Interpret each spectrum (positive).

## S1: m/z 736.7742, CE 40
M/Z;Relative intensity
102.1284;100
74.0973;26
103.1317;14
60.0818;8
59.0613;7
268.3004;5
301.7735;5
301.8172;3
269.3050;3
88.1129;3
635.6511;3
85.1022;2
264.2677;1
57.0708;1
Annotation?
Fragments with one fitting formula: 102.1284 C6H16N+, 74.0973 C4H12N+, 59.0613 C2H7N2+. Formula: undetermined. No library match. Retention 8.4 min.

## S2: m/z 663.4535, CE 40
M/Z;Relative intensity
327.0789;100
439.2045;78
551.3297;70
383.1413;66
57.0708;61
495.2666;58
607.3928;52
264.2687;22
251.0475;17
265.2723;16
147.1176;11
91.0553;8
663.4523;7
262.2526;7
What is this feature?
Fragments with one fitting formula: 147.1176 C11H15+, 91.0553 C7H7+, 57.0708 C4H9+. Tentative formulas, best first: C44H59N2O3+ (score 0.08, explains 78%). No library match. Retention 8.4 min.

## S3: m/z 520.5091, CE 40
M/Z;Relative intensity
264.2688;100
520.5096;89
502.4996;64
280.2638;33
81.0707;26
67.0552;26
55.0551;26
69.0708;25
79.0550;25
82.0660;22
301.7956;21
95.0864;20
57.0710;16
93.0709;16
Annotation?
The ion is C34H66NO2+. Retention 8.4 min.
Annotated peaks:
520.5096 = C34H66NO2+ (precursor)
95.0864 = C7H11+
93.0709 = C7H9+
82.0660 = C5H8N+
81.0707 = C6H9+
79.0550 = C6H7+
69.0708 = C5H9+
67.0552 = C5H7+
57.0710 = C4H9+
55.0551 = C4H7+

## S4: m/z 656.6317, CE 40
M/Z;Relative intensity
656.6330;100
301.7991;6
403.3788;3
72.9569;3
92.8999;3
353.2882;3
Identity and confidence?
Likely inorganic or metal-containing ion. Retention 8.5 min.

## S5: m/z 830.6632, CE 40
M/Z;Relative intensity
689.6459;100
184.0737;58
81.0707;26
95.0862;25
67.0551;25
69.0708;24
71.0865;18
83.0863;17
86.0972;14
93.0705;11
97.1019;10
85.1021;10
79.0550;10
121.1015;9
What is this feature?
The ion is C47H93NO8P+. Class: Glycerophospholipids. Retention 8.5 min.
Annotated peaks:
184.0737 = C5H15NO4P+
121.1015 = C9H13+
97.1019 = C7H13+
95.0862 = C7H11+
93.0705 = C7H9+
86.0972 = C5H12N+
85.1021 = C6H13+
83.0863 = C6H11+
81.0707 = C6H9+
79.0550 = C6H7+
71.0865 = C5H11+
69.0708 = C5H9+
67.0551 = C5H7+

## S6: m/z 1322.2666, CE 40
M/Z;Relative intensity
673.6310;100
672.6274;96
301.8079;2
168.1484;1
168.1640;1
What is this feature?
Best ion formula, uncertain: C84H166N2NaO6+. This scan alone may not settle the call. Much of the strong signal is not assigned to this ion. Retention 8.5 min.

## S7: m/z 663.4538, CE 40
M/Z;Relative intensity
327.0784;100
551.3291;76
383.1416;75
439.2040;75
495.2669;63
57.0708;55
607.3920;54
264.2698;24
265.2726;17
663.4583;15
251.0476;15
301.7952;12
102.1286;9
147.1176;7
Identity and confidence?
Best ion formula, uncertain: C42H64O4P+. This spectrum alone may not be enough to confirm it. Retention 8.5 min.

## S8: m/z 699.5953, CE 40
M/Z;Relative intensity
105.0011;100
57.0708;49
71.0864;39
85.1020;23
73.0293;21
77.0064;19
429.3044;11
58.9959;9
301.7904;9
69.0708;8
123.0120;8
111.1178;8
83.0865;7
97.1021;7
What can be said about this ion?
Ion C42H83O5S+, likely [M+H]+ of C42H82O5S; structure open. Class: Carboxylic acids and derivatives. Retention 8.5 min.
Annotated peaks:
123.0120 = C3H7O3S+
111.1178 = C8H15+
105.0011 = C3H5O2S+
97.1021 = C7H13+
85.1020 = C6H13+
83.0865 = C6H11+
77.0064 = C2H5OS+
73.0293 = C3H5O2+
71.0864 = C5H11+
69.0708 = C5H9+
58.9959 = C2H3S+
57.0708 = C4H9+
Candidates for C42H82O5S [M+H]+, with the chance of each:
octadecyl 3-(3-octadecoxy-3-oxopropyl)sulfinylpropanoate, CCCCCCCCCCCCCCCCCCOC(=O)CCS(=O)CCC(=O)OCCCCCCCCCCCCCCCCCC 30%
CC(C)CCCCCCCCCCCCCCCOC(=O)CC[S+]([O-])CCC(=O)OCCCCCCCCCCCCCCCC(C)C (in silico) 3%
none of these 67%

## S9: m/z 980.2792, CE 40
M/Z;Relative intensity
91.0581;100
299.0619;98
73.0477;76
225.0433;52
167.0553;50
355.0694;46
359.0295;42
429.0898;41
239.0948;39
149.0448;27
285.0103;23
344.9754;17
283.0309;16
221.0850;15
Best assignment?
Likely siloxane background ion. Retention 8.5 min.

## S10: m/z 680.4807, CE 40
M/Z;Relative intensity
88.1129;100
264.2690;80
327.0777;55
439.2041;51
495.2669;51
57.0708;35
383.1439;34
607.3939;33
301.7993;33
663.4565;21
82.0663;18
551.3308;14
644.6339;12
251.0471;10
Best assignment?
Best ion formula, uncertain: C42H67NO4P+. Retention 8.5 min.

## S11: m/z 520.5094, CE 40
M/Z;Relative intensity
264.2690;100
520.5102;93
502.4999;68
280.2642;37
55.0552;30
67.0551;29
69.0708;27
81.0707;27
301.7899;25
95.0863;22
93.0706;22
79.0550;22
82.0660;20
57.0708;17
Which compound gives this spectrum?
The ion is C34H66NO2+. Retention 8.5 min.
Annotated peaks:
520.5102 = C34H66NO2+ (precursor)
502.4999 = C34H64NO+ loss of H2O
95.0863 = C7H11+
93.0706 = C7H9+
82.0660 = C5H8N+
81.0707 = C6H9+
79.0550 = C6H7+
69.0708 = C5H9+
67.0551 = C5H7+
57.0708 = C4H9+
55.0552 = C4H7+

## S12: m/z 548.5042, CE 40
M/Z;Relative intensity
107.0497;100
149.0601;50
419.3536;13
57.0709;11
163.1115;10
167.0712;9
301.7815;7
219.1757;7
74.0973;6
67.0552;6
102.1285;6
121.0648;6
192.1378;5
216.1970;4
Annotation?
[M+NH4]+ of C35H62O3; probably Irganox 1076, CCCCCCCCCCCCCCCCCCOC(=O)CCc1cc(C(C)(C)C)c(O)c(C(C)(C)C)c1 or a near isomer. Class: Fatty Acyls. Retention 8.5 min.
Annotated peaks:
419.3536 = C27H47O3+ loss of C8H19N
219.1757 = C15H23O+
216.1970 = C12H26NO2+
167.0712 = C9H11O3+
149.0601 = C9H9O2+
121.0648 = C8H9O+
107.0497 = C7H7O+
67.0552 = C5H7+
57.0709 = C4H9+
Candidates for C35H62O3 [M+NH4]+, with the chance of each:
Irganox 1076, CCCCCCCCCCCCCCCCCCOC(=O)CCc1cc(C(C)(C)C)c(O)c(C(C)(C)C)c1 80%
none of these 20%

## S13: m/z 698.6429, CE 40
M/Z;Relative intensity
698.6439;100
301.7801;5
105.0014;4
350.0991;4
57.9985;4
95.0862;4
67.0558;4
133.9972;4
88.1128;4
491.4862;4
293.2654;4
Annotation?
The ion is C44H85NNaO3+. This ion alone may not settle the call. Retention 8.5 min.

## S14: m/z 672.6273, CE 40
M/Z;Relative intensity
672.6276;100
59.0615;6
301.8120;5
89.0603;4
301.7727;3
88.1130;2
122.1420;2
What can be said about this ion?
The ion is C42H83NNaO3+. This ion alone may not settle the call. Retention 8.5 min.

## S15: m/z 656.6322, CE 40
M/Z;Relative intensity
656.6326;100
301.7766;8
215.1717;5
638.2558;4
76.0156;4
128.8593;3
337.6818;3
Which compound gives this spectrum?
The ion is C42H83NNaO2+. This ion alone may not settle the call. Retention 8.5 min.

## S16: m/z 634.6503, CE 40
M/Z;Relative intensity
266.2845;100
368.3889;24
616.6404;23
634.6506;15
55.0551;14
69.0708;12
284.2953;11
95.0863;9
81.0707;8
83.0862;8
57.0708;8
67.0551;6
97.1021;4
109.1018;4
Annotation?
The ion is C42H84NO2+. Retention 8.5 min.

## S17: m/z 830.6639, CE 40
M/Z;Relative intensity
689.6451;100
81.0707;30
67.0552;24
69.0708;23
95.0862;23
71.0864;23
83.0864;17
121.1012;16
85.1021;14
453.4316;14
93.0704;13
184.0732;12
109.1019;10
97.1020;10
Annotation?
The ion is C47H93NO8P+. Class: Glycerophospholipids. Retention 8.5 min.
Annotated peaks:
121.1012 = C9H13+
109.1019 = C8H13+
97.1020 = C7H13+
95.0862 = C7H11+
93.0704 = C7H9+
85.1021 = C6H13+
83.0864 = C6H11+
81.0707 = C6H9+
71.0864 = C5H11+
69.0708 = C5H9+
67.0552 = C5H7+

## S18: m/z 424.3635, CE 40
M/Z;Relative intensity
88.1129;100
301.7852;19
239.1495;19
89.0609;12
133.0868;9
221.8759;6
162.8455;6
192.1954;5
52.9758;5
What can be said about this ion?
Best ion formula, uncertain: C22H50NO6+. Class: Organooxygen compounds. Retention 8.5 min.

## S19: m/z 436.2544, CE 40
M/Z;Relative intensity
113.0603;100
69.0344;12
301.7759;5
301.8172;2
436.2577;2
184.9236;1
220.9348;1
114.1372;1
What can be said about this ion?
Tentatively C=C(C)C(=O)OCCOCCOCCOCCOCCOCCOC(=O)C(=C)C (C20H34O9, [M+NH4]+). Retention 8.5 min.
Annotated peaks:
436.2577 = C20H38NO9+ (precursor)
113.0603 = C6H9O2+
69.0344 = C4H5O+
Candidates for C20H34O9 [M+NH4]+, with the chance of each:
C=C(C)C(=O)OCCOCCOCCOCCOCCOCCOC(=O)C(=C)C 68%
none of these 32%

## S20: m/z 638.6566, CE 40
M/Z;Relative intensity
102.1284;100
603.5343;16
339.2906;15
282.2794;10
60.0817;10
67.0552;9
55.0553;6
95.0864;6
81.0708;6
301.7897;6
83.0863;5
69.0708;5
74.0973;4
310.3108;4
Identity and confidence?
Fragments with one fitting formula: 102.1284 C6H16N+, 95.0864 C7H11+, 81.0708 C6H9+, 67.0552 C5H7+, 60.0817 C3H10N+. Tentative formulas, best first: C40H84N3O2+ (score 0.26, explains 65%). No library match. Retention 8.5 min.

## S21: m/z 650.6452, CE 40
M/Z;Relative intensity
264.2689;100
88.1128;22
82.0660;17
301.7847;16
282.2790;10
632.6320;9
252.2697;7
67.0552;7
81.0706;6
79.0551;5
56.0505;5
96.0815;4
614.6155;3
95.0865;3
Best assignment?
The ion is C42H84NO3+. Retention 8.5 min.

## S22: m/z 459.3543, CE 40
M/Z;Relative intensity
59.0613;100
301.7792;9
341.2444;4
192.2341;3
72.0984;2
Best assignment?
Fragments with one fitting formula: 59.0613 C2H7N2+. Tentative formulas, best first: C23H47N4O5+ (score 0.10, explains 54%). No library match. Retention 8.6 min.

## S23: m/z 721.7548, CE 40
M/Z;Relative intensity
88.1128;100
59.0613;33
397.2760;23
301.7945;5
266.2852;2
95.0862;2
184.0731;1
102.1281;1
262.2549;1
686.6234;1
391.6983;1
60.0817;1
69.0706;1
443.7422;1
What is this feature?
Tentative formulas, best first: C47H97N2O2+ (score 0.89, explains 63%). Assuming C47H97N2O2+: main product ions: 88.1128 C5H14N+, 59.0613 C2H7N2+. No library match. The spectrum may be mixed. Retention 8.6 min.

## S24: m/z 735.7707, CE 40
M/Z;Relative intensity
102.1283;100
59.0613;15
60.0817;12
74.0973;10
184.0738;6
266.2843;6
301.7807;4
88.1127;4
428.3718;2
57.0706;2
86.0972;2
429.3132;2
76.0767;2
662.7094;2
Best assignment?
Tentative formulas, best first: C48H99N2O2+ (score 0.86, explains 75%). Assuming C48H99N2O2+: main product ions: 102.1283 C6H16N+, 74.0973 C4H12N+, 60.0817 C3H10N+, 59.0613 C2H7N2+. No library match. Retention 8.6 min.

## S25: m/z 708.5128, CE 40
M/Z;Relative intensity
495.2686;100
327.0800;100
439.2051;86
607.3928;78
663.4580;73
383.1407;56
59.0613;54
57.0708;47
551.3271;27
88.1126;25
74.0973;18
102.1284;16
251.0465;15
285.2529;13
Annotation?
Neutral losses: C2H7N to 663.4580. Fragments with one fitting formula: 102.1284 C6H16N+, 88.1126 C5H14N+, 74.0973 C4H12N+, 59.0613 C2H7N2+, 57.0708 C4H9+. Formula: undetermined. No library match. Retention 8.6 min.

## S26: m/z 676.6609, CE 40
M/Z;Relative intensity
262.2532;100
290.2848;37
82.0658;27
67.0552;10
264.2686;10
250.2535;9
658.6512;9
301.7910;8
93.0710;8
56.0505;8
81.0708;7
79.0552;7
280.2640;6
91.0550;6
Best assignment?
The ion is C44H86NO3+. Retention 8.6 min.

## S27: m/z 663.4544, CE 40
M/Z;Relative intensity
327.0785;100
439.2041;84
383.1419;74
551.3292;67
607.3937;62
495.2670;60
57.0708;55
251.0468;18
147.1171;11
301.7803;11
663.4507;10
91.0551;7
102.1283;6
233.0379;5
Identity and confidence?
Fragments with one fitting formula: 102.1283 C6H16N+, 91.0551 C7H7+. Formula: undetermined. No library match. Retention 8.6 min.

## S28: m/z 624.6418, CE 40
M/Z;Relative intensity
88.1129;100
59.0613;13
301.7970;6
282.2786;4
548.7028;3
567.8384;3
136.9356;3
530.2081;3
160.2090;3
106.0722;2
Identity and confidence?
Fragments with one fitting formula: 88.1129 C5H14N+, 59.0613 C2H7N2+. Formula: undetermined. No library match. Retention 8.6 min.

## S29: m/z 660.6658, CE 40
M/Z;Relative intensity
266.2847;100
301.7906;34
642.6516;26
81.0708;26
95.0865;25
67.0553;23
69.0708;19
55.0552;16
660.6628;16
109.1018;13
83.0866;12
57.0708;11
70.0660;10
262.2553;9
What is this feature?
The ion is C44H86NO2+. Retention 8.6 min.

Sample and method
Species: Homo sapiens; Rickettsia parkeri
MS platform: Thermo Q Exactive HF hybrid Orbitrap
Run details: material: A549 cells; time: 4 days; treatment: Rickettsia parkeri infection; strain: A549
Title: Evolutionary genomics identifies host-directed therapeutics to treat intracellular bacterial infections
